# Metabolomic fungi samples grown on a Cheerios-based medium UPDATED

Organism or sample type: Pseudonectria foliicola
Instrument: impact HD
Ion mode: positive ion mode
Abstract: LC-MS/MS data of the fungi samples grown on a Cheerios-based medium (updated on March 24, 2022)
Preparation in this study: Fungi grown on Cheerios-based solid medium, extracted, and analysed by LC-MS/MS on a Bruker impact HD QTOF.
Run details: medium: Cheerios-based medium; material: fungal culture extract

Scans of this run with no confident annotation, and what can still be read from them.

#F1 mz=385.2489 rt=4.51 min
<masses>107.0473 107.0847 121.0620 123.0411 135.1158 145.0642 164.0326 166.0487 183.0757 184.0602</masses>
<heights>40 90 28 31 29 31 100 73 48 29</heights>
Low-mass fragments fit 135.1158 C10H15+, 107.0847 C8H11+. No confident formula. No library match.

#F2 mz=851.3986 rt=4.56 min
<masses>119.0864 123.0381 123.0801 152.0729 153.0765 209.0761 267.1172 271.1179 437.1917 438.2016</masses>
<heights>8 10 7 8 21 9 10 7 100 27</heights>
Ion formula probably C48H60NaO12+. This ion alone may not settle the call. Estimated probability 0.75.
Fragment ions: 267.1172 C12H20NaO5+; 209.0761 C9H14NaO4+; 123.0801 C8H11O+

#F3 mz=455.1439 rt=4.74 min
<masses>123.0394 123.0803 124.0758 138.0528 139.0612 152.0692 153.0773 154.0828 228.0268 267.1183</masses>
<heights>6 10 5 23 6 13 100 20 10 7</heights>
Low-mass fragments fit 123.0803 C8H11O+. Candidate ion formulas, none certain: C23H23N2O8+ 0.19. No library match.

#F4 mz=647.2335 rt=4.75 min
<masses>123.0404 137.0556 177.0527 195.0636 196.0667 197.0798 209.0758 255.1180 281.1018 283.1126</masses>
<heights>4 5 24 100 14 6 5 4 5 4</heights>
Ion formula probably C32H39O14+. Estimated probability 0.65.
Fragment ions: 281.1018 C14H17O6+; 197.0798 C10H13O4+; 195.0636 C10H11O4+; 177.0527 C10H9O3+
Possible structures for C32H38O14 [M+H]+ (probability): 35% CC1CC(=O)OC(C)Cc2cc(O)cc(O)c2C(=O)OC(C)CC(=O)OC(C)Cc2cc(O)cc(O)c2C(=O)OC(C)CC(=O)O1; 16% Obuticin, CC1CC(=O)OC(C)Cc2cc(O)cc(O)c2C(=O)OC(C)Cc2cc(O)cc(O)c2C(=O)OC(C)CC(=O)OC(C)CC(=O)O1; 49% other

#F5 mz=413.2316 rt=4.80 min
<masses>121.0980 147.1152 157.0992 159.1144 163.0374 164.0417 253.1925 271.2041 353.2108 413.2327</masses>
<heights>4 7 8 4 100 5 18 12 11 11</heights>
[M+H-H2O]+ of C25H34O6; a weak lead is Stachybotrysin B, CC(=O)OC1CCC2(C)C(CCC(C)C23Cc2c(O)cc(CO)c(C=O)c2O3)C1(C)C or something close to it. Estimated probability 0.57.
Fragment ions: 413.2327 C25H33O5+ (precursor); 353.2108 C23H29O3+; 271.2041 C19H27O+; 253.1925 C19H25+; 163.0374 C9H7O3+; 157.0992 C12H13+; 147.1152 C11H15+
Possible structures for C25H34O6 [M+H-H2O]+ (probability): 6% Stachybotrysin B, CC(=O)OC1CCC2(C)C(CCC(C)C23Cc2c(O)cc(CO)c(C=O)c2O3)C1(C)C; 5% Myrothecisin C, CC(=O)OC1CC=C2C(CCC(C)C2(C)Cc2c(O)cc(CO)c(C=O)c2O)C1(C)C; 89% other

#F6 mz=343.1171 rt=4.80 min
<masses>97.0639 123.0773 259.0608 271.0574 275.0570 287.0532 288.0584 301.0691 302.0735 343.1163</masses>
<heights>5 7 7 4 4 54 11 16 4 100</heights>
Precursor loses C3H6 to 301.0691, C4H8 to 287.0532. No confident formula. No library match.

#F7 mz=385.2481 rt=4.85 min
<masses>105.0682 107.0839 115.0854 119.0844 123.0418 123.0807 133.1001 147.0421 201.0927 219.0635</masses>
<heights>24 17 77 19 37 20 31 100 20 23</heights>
Low-mass fragments fit 133.1001 C10H13+, 119.0844 C9H11+, 115.0854 C5H11N2O+. No confident formula. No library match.

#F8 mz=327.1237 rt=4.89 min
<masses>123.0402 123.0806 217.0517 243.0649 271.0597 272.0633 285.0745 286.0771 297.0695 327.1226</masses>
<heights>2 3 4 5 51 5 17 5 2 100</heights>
Precursor loses C3H6 to 285.0745, C4H8 to 271.0597. Low-mass fragments fit 123.0806 C8H11O+. No confident formula. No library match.

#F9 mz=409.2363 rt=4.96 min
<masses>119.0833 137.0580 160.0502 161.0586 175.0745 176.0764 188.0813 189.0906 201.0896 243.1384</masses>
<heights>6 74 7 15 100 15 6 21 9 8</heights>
Ion formula probably C26H33O4+. Estimated probability 0.55.
Fragment ions: 201.0896 C13H13O2+; 189.0906 C12H13O2+; 175.0745 C11H11O2+; 161.0586 C10H9O2+; 137.0580 C8H9O2+

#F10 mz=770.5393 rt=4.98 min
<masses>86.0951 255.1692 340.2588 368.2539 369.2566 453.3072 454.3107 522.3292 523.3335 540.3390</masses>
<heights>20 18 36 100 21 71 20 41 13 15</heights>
[M+H]+ of C38H71N7O9; a weak lead is CCCCCCCC(=O)NCC(=O)NC(C)C(=O)NC(CC(C)C)C(=O)NC(C)(C)C(=O)NC(CO)C(=O)NC(C(=O)NC(CO)CC(C)C)C(C)CC or something close to it. Estimated probability 0.52.
Fragment ions: 540.3390 C28H48N2O8+•; 522.3292 C28H46N2O7+•; 453.3072 C25H43NO6+•; 255.1692 C13H23N2O3+; 86.0951 C5H12N+
Possible structures for C38H71N7O9 [M+H]+ (probability): 23% CCCCCCCC(=O)NCC(=O)NC(C)C(=O)NC(CC(C)C)C(=O)NC(C)(C)C(=O)NC(CO)C(=O)NC(C(=O)NC(CO)CC(C)C)C(C)CC; 77% other

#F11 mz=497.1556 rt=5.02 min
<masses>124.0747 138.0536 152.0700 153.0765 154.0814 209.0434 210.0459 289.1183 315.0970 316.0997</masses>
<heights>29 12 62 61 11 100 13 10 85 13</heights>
Likely formula C25H24N2O9 ([M+H]+, ion C25H25N2O9+). Likely class: Benzene and substituted derivatives. Estimated probability 0.73.
Fragment ions: 289.1183 C20H17O2+; 209.0434 C10H9O5+; 153.0765 C8H11NO2+•; 152.0700 C8H10NO2+; 138.0536 C7H8NO2+; 124.0747 C7H10NO+

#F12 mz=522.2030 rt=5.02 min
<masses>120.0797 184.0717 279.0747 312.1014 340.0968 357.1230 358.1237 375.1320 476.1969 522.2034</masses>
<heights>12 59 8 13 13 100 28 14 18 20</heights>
Precursor loses CH2O2 to 476.1969. Low-mass fragments fit 120.0797 C8H10N+. No confident formula. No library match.

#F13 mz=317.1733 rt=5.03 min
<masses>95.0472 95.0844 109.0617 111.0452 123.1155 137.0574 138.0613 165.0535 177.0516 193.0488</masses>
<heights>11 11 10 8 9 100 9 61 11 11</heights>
Low-mass fragments fit 123.1155 C9H15+, 95.0844 C7H11+. No confident formula. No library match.

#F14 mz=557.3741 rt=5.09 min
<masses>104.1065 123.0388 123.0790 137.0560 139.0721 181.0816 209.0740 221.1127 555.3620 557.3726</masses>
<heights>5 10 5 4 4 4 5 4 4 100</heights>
Low-mass fragments fit 104.1065 C5H14NO+. No confident formula. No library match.

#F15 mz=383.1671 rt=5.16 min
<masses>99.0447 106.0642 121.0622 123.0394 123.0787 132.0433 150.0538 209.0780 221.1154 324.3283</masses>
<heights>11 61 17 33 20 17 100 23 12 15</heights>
Ion formula probably C19H27O8+. The call may need more than this one scan. Much of the strong signal is not assigned to this ion.

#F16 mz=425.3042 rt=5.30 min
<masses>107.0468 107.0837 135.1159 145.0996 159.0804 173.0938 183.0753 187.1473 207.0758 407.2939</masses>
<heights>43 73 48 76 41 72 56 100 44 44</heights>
Ion formula probably C28H41O3+.

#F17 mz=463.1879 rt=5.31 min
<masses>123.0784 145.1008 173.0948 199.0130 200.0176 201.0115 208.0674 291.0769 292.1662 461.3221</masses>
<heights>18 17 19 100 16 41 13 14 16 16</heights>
Low-mass fragments fit 145.1008 C11H13+. No confident formula. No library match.

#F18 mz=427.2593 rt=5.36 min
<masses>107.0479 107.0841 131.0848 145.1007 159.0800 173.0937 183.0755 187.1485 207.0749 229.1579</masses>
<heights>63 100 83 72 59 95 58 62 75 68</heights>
Likely formula C25H34N2O4 ([M+H]+, ion C25H35N2O4+). Estimated probability 0.72.
Fragment ions: 229.1579 C16H21O+; 207.0749 C10H11N2O3+; 183.0755 C8H11N2O3+; 173.0937 C12H13O+; 159.0800 C11H11O+; 145.1007 C11H13+; 131.0848 C10H11+; 107.0841 C8H11+; 107.0479 C7H7O+

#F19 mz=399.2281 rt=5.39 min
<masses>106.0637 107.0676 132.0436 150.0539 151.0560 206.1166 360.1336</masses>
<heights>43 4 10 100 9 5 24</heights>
Likely formula C23H30N2O4 ([M+H]+, ion C23H31N2O4+). Likely class: Benzene and substituted derivatives. Estimated probability 0.73.
Fragment ions: 206.1166 C12H16NO2+; 150.0539 C8H8NO2+; 132.0436 C8H6NO+; 106.0637 C7H8N+
Possible structures for C23H30N2O4 [M+H]+ (probability): 8% CC(C)(C)OC(=O)Nc1ccc(Cc2ccc(NC(=O)OC(C)(C)C)cc2)cc1; 6% CC(C)COC(=O)Nc1ccc(Cc2ccc(NC(=O)OCC(C)C)cc2)cc1; 6% CCCCOC(=O)Nc1ccc(Cc2ccc(NC(=O)OCCCC)cc2)cc1; 80% other

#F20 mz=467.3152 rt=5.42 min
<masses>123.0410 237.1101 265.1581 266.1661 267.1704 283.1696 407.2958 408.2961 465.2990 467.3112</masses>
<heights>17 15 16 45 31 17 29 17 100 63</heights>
Ion formula probably C30H43O4+.

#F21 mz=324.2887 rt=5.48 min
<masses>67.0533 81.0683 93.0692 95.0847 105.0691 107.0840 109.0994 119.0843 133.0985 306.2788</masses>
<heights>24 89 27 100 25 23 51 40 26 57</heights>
Likely formula C20H37NO2 ([M+H]+, ion C20H38NO2+). Estimated probability 0.97.
Fragment ions: 306.2788 C20H36NO+; 119.0843 C9H11+; 109.0994 C8H13+; 107.0840 C8H11+; 105.0691 C8H9+; 95.0847 C7H11+; 93.0692 C7H9+; 81.0683 C6H9+; 67.0533 C5H7+

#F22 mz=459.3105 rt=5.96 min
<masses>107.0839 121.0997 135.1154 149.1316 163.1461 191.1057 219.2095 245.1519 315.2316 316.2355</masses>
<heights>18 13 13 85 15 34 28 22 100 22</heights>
Likely formula C28H42O5 ([M+H]+, ion C28H43O5+). Estimated probability 0.83.
Fragment ions: 315.2316 C21H31O2+; 245.1519 C16H21O2+; 219.2095 C16H27+; 191.1057 C12H15O2+; 163.1461 C12H19+; 149.1316 C11H17+; 135.1154 C10H15+; 121.0997 C9H13+; 107.0839 C8H11+
Possible structures for C28H42O5 [M+H]+ (probability): 19% Chaxine B, CC(C)C(C)C=CC(C)C1CCC2C(=CC(=O)OC3(C)CCC(O)CC3=O)C(=O)CCC21C; 81% other

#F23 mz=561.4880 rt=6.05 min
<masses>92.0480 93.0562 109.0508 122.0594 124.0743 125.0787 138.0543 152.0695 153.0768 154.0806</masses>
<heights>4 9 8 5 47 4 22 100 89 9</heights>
Ion formula C36H65O4+; adduct and structure open. A better scan would help confirm this. Much of the strong signal is not assigned to this ion.

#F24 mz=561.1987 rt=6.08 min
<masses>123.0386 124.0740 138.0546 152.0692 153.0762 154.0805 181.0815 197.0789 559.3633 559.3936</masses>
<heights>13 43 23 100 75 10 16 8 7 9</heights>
Low-mass fragments fit 138.0546 C7H8NO2+. No confident formula. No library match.

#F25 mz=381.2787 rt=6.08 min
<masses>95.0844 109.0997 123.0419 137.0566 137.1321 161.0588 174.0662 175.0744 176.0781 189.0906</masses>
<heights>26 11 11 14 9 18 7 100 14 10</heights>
Ion formula probably C26H37O2+. Estimated probability 0.79.
Fragment ions: 189.0906 C12H13O2+; 175.0744 C11H11O2+; 161.0588 C10H9O2+; 137.1321 C10H17+; 109.0997 C8H13+; 95.0844 C7H11+
Possible structures for C26H36O2 [M+H]+ (probability): 8% CC(C)=CCCC(C)=CCCC(C)=CCCC(C)=CCC1=CC(=O)C=CC1=O; 7% CC(C)=CCCC(C)=CCC(CC1=CC(=O)C=CC1=O)=C(C)CCC=C(C)C; 5% CC(C)=CCCC(C)=CCCC(C)=CCCC1(C)C=Cc2cc(O)ccc2O1; 5% CC(=CCCC1(C)C=Cc2cc(O)ccc2O1)CCC1=C(C)CCCC1(C)C; 75% other

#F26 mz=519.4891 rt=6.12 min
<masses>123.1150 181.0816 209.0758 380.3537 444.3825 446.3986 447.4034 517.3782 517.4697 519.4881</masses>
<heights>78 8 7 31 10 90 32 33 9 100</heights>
Likely formula C33H62N2O2 ([M+H]+, ion C33H63N2O2+). A better scan would help confirm this. Estimated probability 0.72.
Fragment ions: 519.4881 C33H63N2O2+ (precursor); 446.3986 C29H52NO2+; 123.1150 C9H15+
Possible structures for C33H62N2O2 [M+H]+ (probability): 13% CCCCCCCCCCCCCCCCCCCCC1CC(=O)N(C2CC(C)(C)NC(C)(C)C2)C1=O (in silico); 87% other

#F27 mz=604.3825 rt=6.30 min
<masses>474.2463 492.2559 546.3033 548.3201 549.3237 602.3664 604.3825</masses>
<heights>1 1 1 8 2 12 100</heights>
Candidate ion formulas, none certain: C34H54NO8+ 0.32. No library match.

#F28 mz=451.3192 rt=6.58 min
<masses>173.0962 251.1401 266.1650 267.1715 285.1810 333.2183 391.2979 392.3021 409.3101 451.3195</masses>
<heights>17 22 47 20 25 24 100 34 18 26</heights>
Ion formula probably C30H43O3+. Estimated probability 0.81.
Fragment ions: 451.3195 C30H43O3+ (precursor); 391.2979 C28H39O+; 333.2183 C24H29O+; 285.1810 C19H25O2+; 267.1715 C19H23O+; 266.1650 C19H22O+•; 251.1401 C18H19O+

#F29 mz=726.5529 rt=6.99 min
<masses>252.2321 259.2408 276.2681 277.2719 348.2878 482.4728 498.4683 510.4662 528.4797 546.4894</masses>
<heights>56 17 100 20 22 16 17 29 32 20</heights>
Ion formula C41H76NO9+; adduct and structure open. A better scan would help confirm this.

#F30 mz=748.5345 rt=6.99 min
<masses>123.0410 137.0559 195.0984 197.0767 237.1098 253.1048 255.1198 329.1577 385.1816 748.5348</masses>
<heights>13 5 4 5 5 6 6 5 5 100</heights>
Candidate ion formulas, none certain: C41H75NNaO9+ 0.09. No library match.

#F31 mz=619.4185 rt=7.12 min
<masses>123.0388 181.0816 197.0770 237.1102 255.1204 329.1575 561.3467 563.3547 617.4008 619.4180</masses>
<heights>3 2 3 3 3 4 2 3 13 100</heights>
Precursor loses C4H8 to 563.3547. No confident formula. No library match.

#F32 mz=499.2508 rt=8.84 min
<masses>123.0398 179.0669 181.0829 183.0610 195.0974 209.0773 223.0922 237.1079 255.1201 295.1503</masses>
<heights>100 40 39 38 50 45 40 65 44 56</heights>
Candidate ion formulas, none certain: C23H40NaO10+ 0.16. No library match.

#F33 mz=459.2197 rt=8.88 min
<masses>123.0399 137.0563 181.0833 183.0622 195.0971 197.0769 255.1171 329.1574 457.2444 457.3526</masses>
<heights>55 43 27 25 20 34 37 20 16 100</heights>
Probably not a sample metabolite as such: magnesium adduct ion, MgC16H38N3O8Cl+. Estimated probability 0.85.
